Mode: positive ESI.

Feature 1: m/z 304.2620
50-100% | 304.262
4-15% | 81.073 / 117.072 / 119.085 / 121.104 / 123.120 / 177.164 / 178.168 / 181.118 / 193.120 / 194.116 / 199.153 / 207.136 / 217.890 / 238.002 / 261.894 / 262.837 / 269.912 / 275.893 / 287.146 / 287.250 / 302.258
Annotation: The ion is C18H35NNaO+. This ion alone may not settle the call. Observed at 6.7 min.

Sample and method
Species: Mus musculus
Mass spectrometer: Bruker impact HD (Q-TOF)
Study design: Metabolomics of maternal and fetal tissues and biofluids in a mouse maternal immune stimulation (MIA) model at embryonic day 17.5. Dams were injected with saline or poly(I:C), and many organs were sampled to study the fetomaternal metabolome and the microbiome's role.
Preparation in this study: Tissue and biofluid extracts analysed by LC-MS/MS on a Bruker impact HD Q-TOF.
Sample metadata: material: serum; treatment: poly(I:C) (maternal immune stimulation); time: embryonic day 17.5
Study: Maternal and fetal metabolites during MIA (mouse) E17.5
